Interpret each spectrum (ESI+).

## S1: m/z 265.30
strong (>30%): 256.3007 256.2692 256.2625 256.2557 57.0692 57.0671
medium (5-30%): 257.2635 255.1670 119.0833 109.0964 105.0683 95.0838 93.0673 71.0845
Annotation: Unknown. Eluted at 1133 s.

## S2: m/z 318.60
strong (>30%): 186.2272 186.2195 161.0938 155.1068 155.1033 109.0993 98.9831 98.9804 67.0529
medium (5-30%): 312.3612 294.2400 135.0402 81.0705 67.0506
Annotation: No annotation. Eluted at 1133 s.

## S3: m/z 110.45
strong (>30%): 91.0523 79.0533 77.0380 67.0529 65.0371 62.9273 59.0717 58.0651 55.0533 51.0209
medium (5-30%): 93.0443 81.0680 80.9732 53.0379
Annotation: Not annotated. Eluted at 1133 s.

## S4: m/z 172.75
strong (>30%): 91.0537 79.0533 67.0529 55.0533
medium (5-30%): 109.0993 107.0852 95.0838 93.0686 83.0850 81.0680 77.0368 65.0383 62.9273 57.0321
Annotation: Unknown. Eluted at 1133 s.

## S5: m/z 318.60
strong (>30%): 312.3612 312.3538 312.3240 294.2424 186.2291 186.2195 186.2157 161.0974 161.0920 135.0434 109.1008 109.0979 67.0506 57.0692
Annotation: By mass alone: 109.1008 C8H13+. Eluted at 1134 s.

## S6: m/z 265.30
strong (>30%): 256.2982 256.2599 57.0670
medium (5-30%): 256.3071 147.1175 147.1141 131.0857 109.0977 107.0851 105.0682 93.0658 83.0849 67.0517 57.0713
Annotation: Unknown. Eluted at 1134 s.

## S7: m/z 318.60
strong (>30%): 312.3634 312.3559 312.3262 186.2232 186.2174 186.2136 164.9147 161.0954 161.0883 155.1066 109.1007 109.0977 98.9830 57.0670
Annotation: No annotation. Eluted at 1134 s.

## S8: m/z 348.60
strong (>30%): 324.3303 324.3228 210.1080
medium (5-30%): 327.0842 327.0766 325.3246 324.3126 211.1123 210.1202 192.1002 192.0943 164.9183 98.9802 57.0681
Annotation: No annotation. Eluted at 1134 s.

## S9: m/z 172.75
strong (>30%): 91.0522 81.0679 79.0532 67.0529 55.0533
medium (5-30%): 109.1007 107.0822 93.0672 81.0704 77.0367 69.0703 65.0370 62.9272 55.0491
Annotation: No confident match or formula. Eluted at 1135 s.

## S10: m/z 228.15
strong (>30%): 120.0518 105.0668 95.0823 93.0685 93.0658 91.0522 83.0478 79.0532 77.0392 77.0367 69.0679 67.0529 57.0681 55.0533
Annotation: Not annotated. Eluted at 1135 s.

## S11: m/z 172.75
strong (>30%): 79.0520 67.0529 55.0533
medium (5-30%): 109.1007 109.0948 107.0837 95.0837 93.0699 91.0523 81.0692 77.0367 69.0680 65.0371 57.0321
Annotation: Unknown. Eluted at 1135 s.

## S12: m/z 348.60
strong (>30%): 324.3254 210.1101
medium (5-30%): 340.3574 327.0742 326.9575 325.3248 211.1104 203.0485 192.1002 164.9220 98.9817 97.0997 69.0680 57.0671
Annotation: Unassigned. Eluted at 1136 s.

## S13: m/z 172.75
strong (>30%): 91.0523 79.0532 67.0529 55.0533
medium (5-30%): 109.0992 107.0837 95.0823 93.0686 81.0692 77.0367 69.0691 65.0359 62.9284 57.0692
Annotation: Not annotated. Eluted at 1136 s.

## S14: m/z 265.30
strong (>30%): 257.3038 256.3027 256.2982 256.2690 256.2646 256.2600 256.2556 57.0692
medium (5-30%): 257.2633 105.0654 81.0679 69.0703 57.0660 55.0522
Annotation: Not annotated. Eluted at 1136 s.

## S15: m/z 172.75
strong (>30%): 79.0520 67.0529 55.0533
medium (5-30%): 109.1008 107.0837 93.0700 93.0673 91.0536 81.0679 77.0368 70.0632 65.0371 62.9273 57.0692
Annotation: Unknown. Eluted at 1137 s.

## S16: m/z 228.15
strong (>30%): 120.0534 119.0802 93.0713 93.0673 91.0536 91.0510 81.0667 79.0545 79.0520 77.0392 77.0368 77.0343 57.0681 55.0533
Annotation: By mass alone: 79.0545 C6H7+. Eluted at 1137 s.

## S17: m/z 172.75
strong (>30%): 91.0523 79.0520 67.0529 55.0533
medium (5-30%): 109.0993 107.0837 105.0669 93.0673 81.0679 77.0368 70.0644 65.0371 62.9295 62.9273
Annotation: Not annotated. Eluted at 1138 s.

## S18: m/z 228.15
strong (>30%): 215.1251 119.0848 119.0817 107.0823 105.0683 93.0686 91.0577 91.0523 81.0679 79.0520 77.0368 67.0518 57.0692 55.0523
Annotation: Unknown. Eluted at 1138 s.

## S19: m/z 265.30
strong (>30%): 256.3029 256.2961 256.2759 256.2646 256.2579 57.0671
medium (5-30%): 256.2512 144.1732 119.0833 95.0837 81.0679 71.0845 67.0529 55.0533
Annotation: Not annotated. Eluted at 1138 s.

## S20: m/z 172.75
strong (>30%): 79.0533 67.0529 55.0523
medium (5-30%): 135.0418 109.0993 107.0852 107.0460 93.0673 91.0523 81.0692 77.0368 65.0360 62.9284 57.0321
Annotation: Unassigned. Eluted at 1138 s.

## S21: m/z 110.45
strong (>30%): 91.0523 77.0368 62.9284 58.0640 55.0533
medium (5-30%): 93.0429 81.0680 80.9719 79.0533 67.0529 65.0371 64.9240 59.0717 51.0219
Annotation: Unassigned. Eluted at 1139 s.

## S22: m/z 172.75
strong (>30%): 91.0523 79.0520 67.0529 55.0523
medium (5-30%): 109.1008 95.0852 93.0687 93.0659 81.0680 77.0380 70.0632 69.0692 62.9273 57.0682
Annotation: No confident match or formula. Eluted at 1139 s.

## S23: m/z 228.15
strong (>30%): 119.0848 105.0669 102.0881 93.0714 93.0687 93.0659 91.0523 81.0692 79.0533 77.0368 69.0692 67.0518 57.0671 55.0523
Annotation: No confident match or formula. Eluted at 1139 s.

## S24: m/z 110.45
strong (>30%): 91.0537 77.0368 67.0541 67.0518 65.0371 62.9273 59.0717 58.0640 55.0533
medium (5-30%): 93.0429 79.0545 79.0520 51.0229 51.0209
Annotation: Not annotated. Eluted at 1140 s.

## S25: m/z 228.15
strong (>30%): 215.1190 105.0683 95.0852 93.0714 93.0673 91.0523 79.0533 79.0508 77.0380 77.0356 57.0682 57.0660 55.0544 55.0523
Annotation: By mass alone: 95.0852 C7H11+, 55.0544 C4H7+. Eluted at 1140 s.

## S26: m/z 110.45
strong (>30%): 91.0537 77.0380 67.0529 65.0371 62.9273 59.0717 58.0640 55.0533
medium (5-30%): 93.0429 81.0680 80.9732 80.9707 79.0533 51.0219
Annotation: No confident match or formula. Eluted at 1140 s.

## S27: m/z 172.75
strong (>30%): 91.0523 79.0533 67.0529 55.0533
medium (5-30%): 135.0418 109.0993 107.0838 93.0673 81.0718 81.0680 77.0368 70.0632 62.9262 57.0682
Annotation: Not annotated. Eluted at 1140 s.

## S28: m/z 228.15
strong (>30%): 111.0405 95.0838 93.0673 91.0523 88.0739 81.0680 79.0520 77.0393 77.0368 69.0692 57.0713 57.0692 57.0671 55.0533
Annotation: Unassigned. Eluted at 1140 s.

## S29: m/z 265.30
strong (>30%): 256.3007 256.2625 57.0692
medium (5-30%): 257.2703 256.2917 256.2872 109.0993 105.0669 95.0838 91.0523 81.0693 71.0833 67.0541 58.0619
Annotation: Unassigned. Eluted at 1140 s.

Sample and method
Study organism: Water
Material: drinking water passive sampler extract
Method: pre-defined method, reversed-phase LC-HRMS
